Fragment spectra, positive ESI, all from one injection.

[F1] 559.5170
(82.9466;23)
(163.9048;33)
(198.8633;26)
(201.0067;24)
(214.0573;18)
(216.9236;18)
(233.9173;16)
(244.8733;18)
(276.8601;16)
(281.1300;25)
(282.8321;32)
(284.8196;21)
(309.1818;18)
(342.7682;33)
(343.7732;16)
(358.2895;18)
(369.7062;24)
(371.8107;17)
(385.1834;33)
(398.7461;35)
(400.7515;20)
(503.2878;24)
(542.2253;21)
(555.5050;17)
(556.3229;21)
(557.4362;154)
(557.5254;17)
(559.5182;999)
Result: Best ion formula, uncertain: C34H68N2NaO2+. This ion alone may not settle the call. Retention time: 6.0 min.

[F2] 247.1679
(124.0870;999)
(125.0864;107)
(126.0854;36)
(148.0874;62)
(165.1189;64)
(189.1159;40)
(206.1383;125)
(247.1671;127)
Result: Best ion formula, uncertain: C12H19N6+. (p = 0.74). Retention time: 6.0 min.
Peaks:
124.0870: C6H10N3+
148.0874: C8H10N3+ (C4H9N3 lost)
206.1383: C10H16N5+ (C2H3N lost)
247.1671: precursor

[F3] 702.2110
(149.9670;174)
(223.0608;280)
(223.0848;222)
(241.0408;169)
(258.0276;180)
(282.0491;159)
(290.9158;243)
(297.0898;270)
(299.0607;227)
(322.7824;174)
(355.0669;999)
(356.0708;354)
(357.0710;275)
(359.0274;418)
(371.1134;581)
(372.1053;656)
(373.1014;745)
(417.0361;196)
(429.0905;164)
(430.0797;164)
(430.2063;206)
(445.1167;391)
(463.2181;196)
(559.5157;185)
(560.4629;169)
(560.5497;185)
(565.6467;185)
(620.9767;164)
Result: Reads as siloxane background ion. A better scan would help confirm this. (p = 0.93). Retention time: 6.0 min.

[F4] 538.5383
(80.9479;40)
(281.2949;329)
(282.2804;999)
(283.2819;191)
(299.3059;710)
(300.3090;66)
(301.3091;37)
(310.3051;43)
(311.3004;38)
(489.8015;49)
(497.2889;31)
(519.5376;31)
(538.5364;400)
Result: [M+H]+ of C34H68N2O2; a weak lead is N-[2-(hexadecanoylamino)ethyl]hexadecanamide, CCCCCCCCCCCCCCCC(=O)NCCNC(=O)CCCCCCCCCCCCCCC or something close to it. Likely class: Fatty Acyls. What was isolated is the M+1 isotope of that ion. (p = 0.59). Retention time: 6.1 min.

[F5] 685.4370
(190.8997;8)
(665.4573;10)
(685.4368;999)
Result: Ion formula C42H63NaO4P+; adduct and structure open. This ion alone may not settle the call. Retention time: 6.3 min.

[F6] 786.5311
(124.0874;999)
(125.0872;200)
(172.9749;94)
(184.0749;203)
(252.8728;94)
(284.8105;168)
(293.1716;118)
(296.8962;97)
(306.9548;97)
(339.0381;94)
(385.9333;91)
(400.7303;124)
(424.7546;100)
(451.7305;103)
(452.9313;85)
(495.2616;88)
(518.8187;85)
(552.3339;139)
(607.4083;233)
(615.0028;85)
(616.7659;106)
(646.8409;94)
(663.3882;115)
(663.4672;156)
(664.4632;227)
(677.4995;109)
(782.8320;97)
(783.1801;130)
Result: Best ion formula, uncertain: C42H77NO10P+. Likely class: Glycerophospholipids. A better scan would help confirm this. (p = 0.78). Retention time: 6.3 min.
Peaks:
184.0749: C12H10NO+
293.1716: C17H25O4+
607.4083: C35H60O6P+
664.4632: C38H67NO6P+

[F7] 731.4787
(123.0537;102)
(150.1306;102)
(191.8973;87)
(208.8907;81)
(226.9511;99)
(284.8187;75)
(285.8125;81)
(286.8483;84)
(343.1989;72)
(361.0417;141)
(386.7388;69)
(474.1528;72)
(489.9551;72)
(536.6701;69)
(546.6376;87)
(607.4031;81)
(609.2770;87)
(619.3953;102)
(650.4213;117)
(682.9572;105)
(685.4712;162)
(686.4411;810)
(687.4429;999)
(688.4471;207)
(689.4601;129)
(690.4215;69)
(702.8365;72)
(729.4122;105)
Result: Neutral losses: CH2O2 to 685.4712. Tentative formulas, best first: C48H63N2O4+ 0.22; C41H67N2O9+ 0.11. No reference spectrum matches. Retention time: 6.3 min.

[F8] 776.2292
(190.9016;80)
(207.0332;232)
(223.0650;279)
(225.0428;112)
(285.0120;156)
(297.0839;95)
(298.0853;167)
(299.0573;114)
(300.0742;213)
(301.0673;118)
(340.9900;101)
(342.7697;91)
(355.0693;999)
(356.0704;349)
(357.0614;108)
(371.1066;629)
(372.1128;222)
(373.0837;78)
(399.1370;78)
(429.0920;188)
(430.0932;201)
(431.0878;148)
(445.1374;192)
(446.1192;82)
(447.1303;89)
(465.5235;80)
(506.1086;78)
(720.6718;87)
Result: Reads as siloxane background ion. A better scan would help confirm this. (p = 0.93). Retention time: 6.4 min.

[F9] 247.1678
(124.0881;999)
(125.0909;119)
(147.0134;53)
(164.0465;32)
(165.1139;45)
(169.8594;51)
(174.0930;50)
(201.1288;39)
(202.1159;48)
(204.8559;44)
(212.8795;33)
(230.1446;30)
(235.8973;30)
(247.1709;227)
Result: Best ion formula, uncertain: C16H23O2+. (p = 0.76). Retention time: 6.4 min.

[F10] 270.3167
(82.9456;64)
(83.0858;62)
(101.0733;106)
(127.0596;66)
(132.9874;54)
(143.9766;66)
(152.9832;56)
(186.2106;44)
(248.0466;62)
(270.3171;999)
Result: Best ion formula, uncertain: C18H40N+. A better scan would help confirm this. Retention time: 6.6 min.

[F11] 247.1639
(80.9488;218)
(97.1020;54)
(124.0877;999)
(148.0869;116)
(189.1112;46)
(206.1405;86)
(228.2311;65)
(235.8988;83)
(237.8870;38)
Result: Best ion formula, uncertain: C12H19N6+. (p = 0.85). Retention time: 6.7 min.
Peaks:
97.1020: C7H13+
124.0877: C6H10N3+
148.0869: C8H10N3+ (C4H9N3 lost)
189.1112: C10H13N4+ (C2H6N2 lost)
206.1405: C10H16N5+ (C2H3N lost)

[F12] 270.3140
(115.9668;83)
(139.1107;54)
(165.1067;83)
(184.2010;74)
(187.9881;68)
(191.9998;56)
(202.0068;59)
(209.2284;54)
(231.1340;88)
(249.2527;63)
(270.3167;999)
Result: Best ion formula, uncertain: C18H40N+. A better scan would help confirm this. Retention time: 6.7 min.

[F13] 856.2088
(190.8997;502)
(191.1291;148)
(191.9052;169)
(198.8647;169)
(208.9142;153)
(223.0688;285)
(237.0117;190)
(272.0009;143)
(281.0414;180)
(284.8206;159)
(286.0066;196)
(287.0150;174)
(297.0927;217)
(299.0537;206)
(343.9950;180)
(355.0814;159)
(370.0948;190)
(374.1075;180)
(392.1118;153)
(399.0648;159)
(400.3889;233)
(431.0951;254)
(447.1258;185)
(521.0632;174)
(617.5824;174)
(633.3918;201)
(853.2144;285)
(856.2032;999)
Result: Best ion formula, uncertain: C42H40NaO18+. What was isolated is the M+1 isotope of that ion. Retention time: 6.8 min.

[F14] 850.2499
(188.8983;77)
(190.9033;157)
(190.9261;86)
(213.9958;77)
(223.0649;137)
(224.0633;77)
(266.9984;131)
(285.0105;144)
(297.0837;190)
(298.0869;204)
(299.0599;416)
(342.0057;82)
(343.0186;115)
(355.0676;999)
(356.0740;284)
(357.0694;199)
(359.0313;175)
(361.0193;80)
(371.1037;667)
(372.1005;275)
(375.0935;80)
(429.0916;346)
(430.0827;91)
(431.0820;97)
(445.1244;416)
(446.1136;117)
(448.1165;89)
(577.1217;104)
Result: Reads as siloxane background ion. A better scan would help confirm this. (p = 0.93). Retention time: 6.8 min.

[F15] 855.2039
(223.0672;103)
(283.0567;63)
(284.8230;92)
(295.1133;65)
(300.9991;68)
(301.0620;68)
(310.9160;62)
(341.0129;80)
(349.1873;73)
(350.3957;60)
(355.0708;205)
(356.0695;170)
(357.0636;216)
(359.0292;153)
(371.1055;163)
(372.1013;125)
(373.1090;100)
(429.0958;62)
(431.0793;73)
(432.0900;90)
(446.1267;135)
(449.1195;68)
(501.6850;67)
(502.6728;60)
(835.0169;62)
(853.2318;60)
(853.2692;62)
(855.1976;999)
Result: Reads as siloxane background ion. A better scan would help confirm this. (p = 0.93). Retention time: 6.8 min.

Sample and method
Organism: Homo sapiens
Acquired on: maXis
Run type: standard
Data set: DrugMetabolism
